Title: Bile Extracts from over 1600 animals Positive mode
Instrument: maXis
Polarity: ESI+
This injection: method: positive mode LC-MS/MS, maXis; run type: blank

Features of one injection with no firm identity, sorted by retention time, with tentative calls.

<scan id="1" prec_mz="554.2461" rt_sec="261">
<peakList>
  <Peak mz="147.9944" int="4.8"/>
  <Peak mz="484.2279" int="2.0" ion="C27H34NO7+ loss of C2H2N2O"/>
  <Peak mz="484.2536" int="2.7"/>
  <Peak mz="500.2098" int="4.4"/>
  <Peak mz="502.2633" int="2.5"/>
  <Peak mz="518.2264" int="4.0" ion="C29H32N3O6+ loss of 2 H2O"/>
  <Peak mz="519.2222" int="2.6"/>
  <Peak mz="520.2811" int="2.6"/>
  <Peak mz="536.0926" int="1.7"/>
  <Peak mz="536.2358" int="10.8" ion="C29H34N3O7+ loss of H2O"/>
  <Peak mz="537.2328" int="3.6"/>
  <Peak mz="538.2378" int="2.0"/>
  <Peak mz="539.2303" int="2.0"/>
  <Peak mz="554.2464" int="100.0" ion="C29H36N3O8+ (precursor)"/>
</peakList>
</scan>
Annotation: Ion formula probably C29H36N3O8+. A better scan would help confirm this.

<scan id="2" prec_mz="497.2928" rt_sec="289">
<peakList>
  <Peak mz="126.0227" int="45.5"/>
  <Peak mz="147.1177" int="31.5" ion="C11H15+"/>
  <Peak mz="159.1181" int="29.9" ion="C12H15+"/>
  <Peak mz="161.1323" int="22.2" ion="C12H17+"/>
  <Peak mz="201.1646" int="52.1" ion="C15H21+"/>
  <Peak mz="208.0667" int="48.1"/>
  <Peak mz="213.1614" int="23.0" ion="C16H21+"/>
  <Peak mz="215.1794" int="40.4" ion="C16H23+"/>
  <Peak mz="291.2328" int="29.8"/>
  <Peak mz="339.2680" int="54.7"/>
  <Peak mz="399.3275" int="87.5" ion="C27H43O2+ loss of H2O4S"/>
  <Peak mz="400.3264" int="24.7"/>
  <Peak mz="417.3357" int="47.0" ion="C27H45O3+ loss of SO3"/>
  <Peak mz="464.2820" int="100.0"/>
</peakList>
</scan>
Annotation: The ion is C27H45O6S+. Likely class: Steroids and steroid derivatives.

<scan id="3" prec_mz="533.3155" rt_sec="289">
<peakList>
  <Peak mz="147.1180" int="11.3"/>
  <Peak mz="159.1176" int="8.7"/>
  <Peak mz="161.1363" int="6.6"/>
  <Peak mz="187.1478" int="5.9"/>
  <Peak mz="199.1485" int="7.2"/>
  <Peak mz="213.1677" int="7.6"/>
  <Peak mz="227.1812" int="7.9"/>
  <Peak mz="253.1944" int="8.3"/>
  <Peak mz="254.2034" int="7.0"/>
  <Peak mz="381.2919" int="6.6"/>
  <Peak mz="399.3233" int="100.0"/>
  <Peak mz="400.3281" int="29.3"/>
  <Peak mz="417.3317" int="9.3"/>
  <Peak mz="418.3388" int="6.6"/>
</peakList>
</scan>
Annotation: The ion is C27H49O8S+. Some main peaks are unassigned, so the spectrum may be mixed.

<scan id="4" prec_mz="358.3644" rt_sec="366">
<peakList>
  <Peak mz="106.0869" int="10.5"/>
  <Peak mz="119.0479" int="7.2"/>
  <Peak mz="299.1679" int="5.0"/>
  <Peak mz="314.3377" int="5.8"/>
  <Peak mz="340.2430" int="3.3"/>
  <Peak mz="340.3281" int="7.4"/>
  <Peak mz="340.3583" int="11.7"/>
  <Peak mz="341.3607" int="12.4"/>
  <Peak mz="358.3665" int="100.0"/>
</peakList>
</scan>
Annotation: The ion is C22H48NO2+. A better scan would help confirm this.

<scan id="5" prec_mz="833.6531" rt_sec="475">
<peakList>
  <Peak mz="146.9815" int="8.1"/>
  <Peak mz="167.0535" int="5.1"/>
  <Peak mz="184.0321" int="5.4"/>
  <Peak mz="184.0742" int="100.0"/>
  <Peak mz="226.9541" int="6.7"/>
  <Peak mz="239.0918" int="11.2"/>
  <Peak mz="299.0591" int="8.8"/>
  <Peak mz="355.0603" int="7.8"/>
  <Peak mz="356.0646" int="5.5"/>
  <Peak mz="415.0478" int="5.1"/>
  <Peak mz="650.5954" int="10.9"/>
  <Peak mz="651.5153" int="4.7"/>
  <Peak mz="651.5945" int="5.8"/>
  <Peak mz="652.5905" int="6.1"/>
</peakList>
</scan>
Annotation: Likely the lipid SM 44:6;O2 (C49H89N2O6P, [M+H]+).

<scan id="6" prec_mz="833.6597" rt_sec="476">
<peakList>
  <Peak mz="135.0086" int="4.2"/>
  <Peak mz="146.9873" int="9.6"/>
  <Peak mz="167.0515" int="4.8"/>
  <Peak mz="184.0746" int="100.0"/>
  <Peak mz="200.9583" int="5.5"/>
  <Peak mz="216.9151" int="5.0"/>
  <Peak mz="226.9470" int="9.5"/>
  <Peak mz="239.0839" int="6.3"/>
  <Peak mz="299.0611" int="10.9"/>
  <Peak mz="355.0647" int="9.7"/>
  <Peak mz="650.5305" int="4.9"/>
  <Peak mz="650.5760" int="9.0"/>
  <Peak mz="651.5880" int="5.2"/>
  <Peak mz="652.6016" int="4.5" ion="C44H78NO2+"/>
</peakList>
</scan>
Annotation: Likely the lipid SM 44:6;O2 (C49H89N2O6P, [M+H]+). A better scan would help confirm this.

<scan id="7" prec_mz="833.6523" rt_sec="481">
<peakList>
  <Peak mz="146.9826" int="5.6" ion="C4H4O4P+"/>
  <Peak mz="184.0729" int="100.0" ion="C5H15NO4P+"/>
  <Peak mz="185.0809" int="11.7"/>
  <Peak mz="186.0857" int="4.4"/>
  <Peak mz="200.9585" int="8.5"/>
  <Peak mz="226.9530" int="4.6"/>
  <Peak mz="239.0954" int="8.6"/>
  <Peak mz="355.0664" int="9.1"/>
  <Peak mz="356.0704" int="7.3"/>
  <Peak mz="359.0161" int="6.3"/>
  <Peak mz="650.5541" int="6.7"/>
  <Peak mz="650.5900" int="8.1"/>
  <Peak mz="651.5833" int="5.8"/>
  <Peak mz="774.5883" int="10.8"/>
</peakList>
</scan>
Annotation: Likely the lipid SM 44:6;O2 (C49H89N2O6P, [M+H]+).

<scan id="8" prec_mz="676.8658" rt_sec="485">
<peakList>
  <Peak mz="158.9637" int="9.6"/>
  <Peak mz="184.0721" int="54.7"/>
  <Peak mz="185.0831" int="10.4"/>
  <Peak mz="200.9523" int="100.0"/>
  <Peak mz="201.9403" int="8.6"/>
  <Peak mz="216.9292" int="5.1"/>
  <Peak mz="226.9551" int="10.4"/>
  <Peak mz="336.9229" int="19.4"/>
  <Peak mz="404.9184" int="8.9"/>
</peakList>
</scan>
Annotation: Likely inorganic or metal-containing ion.

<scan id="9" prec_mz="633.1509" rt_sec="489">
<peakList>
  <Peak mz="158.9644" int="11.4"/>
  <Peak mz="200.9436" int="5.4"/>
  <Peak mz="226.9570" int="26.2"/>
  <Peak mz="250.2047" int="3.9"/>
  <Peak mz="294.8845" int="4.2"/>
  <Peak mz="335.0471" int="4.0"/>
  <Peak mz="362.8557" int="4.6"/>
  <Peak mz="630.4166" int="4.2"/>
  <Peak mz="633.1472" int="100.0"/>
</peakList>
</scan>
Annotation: Likely siloxane background ion. A better scan would help confirm this.

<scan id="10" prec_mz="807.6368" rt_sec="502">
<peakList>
  <Peak mz="146.9850" int="34.4" ion="C4H4O4P+"/>
  <Peak mz="158.9692" int="14.8"/>
  <Peak mz="184.0713" int="100.0" ion="C5H15NO4P+"/>
  <Peak mz="200.9501" int="10.3"/>
  <Peak mz="207.9892" int="12.1"/>
  <Peak mz="226.9492" int="15.8"/>
  <Peak mz="270.9741" int="5.9"/>
  <Peak mz="336.9193" int="7.9"/>
  <Peak mz="624.5735" int="16.9" ion="C42H74NO2+"/>
  <Peak mz="625.5234" int="15.1"/>
  <Peak mz="748.5677" int="12.8" ion="C44H79NO6P+ loss of C3H9N"/>
  <Peak mz="749.5162" int="8.2"/>
  <Peak mz="749.5773" int="11.1" ion="C45H82O6P+ loss of C2H6N2"/>
  <Peak mz="750.5732" int="7.2" ion="C44H81NO6P+ loss of C3H7N"/>
</peakList>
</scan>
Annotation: Likely formula C47H87N2O6P ([M+H]+, ion C47H88N2O6P+). Likely class: Sphingolipids.

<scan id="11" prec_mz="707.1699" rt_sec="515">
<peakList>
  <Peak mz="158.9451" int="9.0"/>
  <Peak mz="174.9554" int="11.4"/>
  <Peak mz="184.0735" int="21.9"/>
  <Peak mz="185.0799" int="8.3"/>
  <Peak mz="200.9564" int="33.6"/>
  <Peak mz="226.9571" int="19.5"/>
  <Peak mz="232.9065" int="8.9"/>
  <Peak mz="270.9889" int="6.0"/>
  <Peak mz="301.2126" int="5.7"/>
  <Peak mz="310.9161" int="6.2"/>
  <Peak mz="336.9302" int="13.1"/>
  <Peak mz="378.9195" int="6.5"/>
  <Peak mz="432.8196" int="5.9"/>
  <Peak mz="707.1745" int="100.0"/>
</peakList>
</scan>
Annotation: Likely siloxane background ion. A better scan would help confirm this.

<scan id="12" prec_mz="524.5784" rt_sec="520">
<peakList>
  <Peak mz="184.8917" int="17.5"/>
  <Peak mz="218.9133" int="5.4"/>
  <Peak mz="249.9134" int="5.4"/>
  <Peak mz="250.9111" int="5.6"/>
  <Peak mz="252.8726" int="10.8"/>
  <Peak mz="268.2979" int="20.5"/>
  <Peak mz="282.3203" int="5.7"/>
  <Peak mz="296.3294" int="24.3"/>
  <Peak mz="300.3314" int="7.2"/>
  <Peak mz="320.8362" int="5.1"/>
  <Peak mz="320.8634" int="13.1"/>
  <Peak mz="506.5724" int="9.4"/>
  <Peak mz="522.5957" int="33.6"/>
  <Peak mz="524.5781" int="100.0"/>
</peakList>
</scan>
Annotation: Ion formula probably C35H74NO+. A better scan would help confirm this.

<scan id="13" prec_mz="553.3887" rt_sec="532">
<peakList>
  <Peak mz="158.9690" int="2.8"/>
  <Peak mz="216.9146" int="2.9"/>
  <Peak mz="216.9311" int="3.9"/>
  <Peak mz="226.9577" int="2.7"/>
  <Peak mz="263.1922" int="4.9"/>
  <Peak mz="312.1732" int="4.6"/>
  <Peak mz="313.1791" int="100.0" ion="C15H30NaO3S+"/>
  <Peak mz="314.1805" int="19.1"/>
  <Peak mz="315.1820" int="5.4"/>
  <Peak mz="550.6248" int="2.7"/>
  <Peak mz="553.3867" int="20.6" ion="C30H58NaO5S+ (precursor)"/>
</peakList>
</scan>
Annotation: Likely formula C30H58O5S ([M+Na]+, ion C30H58NaO5S+).
Chance of each structure for C30H58O5S [M+Na]+: 37% Didodecyl 3,3'-sulphinylbispropionate, CCCCCCCCCCCCOC(=O)CC[S+]([O-])CCC(=O)OCCCCCCCCCCCC | 63% not listed

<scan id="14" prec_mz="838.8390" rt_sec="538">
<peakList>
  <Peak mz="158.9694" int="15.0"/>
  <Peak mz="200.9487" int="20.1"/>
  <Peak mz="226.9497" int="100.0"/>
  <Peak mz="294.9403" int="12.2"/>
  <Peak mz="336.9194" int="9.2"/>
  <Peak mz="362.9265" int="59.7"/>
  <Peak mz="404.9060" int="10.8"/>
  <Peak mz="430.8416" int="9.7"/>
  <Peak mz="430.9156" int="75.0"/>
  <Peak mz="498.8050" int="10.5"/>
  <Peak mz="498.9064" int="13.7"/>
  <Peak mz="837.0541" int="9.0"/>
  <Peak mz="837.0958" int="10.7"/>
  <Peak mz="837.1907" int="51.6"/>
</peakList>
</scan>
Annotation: Reads as salt cluster ion (C12H12O24Na13+).

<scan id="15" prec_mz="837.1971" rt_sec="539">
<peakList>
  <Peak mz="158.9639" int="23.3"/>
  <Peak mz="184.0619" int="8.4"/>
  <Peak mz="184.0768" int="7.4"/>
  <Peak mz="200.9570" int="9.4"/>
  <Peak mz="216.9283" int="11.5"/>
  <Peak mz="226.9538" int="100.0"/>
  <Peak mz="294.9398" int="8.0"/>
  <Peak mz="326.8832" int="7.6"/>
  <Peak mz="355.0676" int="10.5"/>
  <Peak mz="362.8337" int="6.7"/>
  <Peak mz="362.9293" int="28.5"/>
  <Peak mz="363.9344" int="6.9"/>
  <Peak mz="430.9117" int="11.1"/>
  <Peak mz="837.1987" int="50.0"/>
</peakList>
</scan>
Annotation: Likely siloxane background ion. A better scan would help confirm this.

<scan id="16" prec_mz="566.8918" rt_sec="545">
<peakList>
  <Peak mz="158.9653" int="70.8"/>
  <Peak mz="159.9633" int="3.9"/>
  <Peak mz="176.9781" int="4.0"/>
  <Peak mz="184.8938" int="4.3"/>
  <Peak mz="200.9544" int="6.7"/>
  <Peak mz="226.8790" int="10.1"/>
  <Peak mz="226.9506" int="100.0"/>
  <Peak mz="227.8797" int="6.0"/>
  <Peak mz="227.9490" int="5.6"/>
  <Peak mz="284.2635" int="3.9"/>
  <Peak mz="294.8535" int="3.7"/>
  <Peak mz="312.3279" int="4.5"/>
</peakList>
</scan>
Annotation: Reads as salt cluster ion (C8O8F12Na5+).

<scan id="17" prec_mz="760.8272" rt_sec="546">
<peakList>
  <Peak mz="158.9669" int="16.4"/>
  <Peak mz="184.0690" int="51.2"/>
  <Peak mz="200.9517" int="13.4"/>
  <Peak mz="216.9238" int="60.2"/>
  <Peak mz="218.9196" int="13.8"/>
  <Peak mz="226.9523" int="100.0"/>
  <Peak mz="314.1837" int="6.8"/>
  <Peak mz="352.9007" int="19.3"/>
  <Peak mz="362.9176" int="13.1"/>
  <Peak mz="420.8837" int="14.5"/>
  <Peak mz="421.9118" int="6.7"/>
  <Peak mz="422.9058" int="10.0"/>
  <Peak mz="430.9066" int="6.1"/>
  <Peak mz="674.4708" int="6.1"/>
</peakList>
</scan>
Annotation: Reads as salt cluster ion (C10H10O20ClNa12+).

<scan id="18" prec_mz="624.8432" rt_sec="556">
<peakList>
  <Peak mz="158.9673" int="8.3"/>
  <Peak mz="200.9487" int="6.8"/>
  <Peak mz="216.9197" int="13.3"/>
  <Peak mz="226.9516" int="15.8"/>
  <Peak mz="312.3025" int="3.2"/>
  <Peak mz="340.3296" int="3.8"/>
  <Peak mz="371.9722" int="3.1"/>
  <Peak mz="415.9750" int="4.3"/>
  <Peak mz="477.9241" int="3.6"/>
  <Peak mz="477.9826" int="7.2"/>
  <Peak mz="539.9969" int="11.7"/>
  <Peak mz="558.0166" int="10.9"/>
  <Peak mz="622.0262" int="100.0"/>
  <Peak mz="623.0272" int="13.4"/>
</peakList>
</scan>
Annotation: Likely inorganic or metal-containing ion. A better scan would help confirm this.

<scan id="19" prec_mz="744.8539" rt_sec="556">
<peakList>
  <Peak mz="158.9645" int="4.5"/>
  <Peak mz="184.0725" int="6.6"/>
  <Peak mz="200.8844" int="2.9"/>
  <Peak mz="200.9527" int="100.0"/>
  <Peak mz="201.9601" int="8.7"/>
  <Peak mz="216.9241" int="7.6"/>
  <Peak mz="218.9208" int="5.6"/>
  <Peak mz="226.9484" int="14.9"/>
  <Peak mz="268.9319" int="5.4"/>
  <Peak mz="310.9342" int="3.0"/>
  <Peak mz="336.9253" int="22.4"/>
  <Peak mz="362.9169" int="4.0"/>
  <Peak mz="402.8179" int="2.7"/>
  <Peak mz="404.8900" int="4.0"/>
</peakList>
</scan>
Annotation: Reads as salt cluster ion (C8H13O22PNa11+).

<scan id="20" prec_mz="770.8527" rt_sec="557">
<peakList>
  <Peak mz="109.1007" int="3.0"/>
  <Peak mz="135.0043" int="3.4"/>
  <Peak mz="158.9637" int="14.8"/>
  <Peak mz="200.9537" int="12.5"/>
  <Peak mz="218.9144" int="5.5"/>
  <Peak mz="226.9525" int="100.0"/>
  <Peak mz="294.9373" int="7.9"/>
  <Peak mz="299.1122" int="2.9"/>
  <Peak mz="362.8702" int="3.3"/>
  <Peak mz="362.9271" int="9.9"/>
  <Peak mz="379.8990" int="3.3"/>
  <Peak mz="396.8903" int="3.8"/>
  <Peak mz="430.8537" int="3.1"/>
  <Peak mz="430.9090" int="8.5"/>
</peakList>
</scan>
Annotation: Reads as salt cluster ion (C11H7O18F6Na10+).

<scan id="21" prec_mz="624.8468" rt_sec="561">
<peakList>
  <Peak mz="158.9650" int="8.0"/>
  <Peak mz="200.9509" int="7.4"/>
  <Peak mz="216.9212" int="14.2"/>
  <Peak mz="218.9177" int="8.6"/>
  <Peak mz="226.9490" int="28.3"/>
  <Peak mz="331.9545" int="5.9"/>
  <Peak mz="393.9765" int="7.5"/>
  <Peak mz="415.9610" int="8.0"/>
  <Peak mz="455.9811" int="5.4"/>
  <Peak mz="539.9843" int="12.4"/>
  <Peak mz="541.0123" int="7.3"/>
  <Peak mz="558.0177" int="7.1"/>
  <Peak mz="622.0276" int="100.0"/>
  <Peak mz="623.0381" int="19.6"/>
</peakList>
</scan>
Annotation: Likely inorganic or metal-containing ion. A better scan would help confirm this.

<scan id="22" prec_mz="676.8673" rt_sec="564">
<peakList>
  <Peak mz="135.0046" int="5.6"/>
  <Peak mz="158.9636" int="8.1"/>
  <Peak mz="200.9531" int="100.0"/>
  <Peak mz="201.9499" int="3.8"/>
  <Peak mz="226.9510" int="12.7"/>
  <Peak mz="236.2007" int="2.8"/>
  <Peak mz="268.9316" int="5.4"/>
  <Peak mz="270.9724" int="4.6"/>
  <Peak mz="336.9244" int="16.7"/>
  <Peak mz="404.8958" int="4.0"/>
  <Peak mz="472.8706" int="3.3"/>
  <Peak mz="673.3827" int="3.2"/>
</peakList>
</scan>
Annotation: Likely inorganic or metal-containing ion.

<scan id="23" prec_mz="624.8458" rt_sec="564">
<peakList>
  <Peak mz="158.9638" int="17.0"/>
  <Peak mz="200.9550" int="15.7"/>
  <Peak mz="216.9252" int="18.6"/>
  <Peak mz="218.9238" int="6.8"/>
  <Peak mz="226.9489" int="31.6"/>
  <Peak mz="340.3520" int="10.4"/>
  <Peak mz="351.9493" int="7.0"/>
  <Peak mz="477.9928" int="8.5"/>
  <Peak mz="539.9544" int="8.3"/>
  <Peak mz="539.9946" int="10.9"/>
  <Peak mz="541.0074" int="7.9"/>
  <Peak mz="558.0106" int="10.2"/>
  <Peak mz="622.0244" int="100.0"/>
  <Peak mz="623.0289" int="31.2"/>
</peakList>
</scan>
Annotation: Likely inorganic or metal-containing ion. A better scan would help confirm this.

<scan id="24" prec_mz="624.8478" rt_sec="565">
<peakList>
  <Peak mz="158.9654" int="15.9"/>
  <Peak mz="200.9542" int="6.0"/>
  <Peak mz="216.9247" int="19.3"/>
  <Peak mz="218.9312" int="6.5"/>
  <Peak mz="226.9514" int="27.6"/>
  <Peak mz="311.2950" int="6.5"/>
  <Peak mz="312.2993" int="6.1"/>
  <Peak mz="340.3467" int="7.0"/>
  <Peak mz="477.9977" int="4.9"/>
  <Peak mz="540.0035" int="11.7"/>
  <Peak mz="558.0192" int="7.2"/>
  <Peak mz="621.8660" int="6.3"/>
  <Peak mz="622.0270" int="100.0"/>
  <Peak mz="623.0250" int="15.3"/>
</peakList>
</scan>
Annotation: Likely inorganic or metal-containing ion. A better scan would help confirm this.

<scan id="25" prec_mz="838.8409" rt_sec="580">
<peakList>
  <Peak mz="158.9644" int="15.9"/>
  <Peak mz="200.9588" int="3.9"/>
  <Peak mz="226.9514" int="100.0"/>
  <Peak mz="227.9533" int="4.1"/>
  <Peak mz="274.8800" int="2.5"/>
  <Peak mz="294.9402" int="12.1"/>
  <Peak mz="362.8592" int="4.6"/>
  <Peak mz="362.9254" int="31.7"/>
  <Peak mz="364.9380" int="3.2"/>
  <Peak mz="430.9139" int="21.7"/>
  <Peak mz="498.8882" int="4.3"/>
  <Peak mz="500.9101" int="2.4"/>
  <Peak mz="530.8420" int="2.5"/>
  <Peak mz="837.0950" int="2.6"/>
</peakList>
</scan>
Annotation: Reads as salt cluster ion (C12H8O20F6Na11+).

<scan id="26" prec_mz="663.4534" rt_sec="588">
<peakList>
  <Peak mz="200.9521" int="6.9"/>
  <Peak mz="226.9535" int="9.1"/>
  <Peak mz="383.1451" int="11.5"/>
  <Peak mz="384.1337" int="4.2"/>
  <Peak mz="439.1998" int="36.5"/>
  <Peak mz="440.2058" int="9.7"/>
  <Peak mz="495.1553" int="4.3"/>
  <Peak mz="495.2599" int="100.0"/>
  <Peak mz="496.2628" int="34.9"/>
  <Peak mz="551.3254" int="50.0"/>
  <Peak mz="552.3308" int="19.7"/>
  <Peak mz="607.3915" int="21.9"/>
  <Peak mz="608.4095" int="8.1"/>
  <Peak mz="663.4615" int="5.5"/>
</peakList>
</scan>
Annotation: Likely Tris(2,4-di-tert-butylphenyl)phosphate, CC(C)(C)c1ccc(OP(=O)(Oc2ccc(C(C)(C)C)cc2C(C)(C)C)Oc2ccc(C(C)(C)C)cc2C(C)(C)C)c(C(C)(C)C)c1 (C42H63O4P, [M+H]+). Some main peaks are unassigned, so the spectrum may be mixed.

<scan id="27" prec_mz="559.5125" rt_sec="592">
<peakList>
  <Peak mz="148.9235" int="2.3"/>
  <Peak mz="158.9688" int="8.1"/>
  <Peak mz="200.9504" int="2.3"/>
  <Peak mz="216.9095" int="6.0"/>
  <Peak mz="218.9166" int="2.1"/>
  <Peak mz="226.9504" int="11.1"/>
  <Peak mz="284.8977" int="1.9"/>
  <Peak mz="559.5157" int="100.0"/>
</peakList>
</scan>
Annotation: Likely inorganic or metal-containing ion.

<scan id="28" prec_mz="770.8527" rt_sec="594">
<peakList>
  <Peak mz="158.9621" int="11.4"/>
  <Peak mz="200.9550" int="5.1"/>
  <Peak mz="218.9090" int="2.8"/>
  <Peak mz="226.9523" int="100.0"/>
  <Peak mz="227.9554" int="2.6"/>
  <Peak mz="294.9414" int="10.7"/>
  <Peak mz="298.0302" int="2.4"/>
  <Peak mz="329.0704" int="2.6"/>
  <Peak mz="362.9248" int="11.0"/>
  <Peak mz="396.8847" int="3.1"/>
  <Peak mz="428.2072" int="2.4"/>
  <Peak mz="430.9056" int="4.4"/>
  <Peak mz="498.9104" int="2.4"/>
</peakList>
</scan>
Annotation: Reads as salt cluster ion (C11H7O18F6Na10+).

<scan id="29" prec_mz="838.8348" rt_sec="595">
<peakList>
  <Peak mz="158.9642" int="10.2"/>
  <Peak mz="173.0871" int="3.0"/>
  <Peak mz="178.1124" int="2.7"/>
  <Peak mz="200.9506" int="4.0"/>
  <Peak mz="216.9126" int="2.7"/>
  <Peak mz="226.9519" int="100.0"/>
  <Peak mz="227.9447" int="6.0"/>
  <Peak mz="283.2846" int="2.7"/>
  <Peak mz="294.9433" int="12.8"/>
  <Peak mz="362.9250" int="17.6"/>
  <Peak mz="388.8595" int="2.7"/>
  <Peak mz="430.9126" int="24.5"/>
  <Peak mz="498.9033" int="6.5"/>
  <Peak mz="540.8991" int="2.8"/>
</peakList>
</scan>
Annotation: Reads as salt cluster ion (C12H8O20F6Na11+).
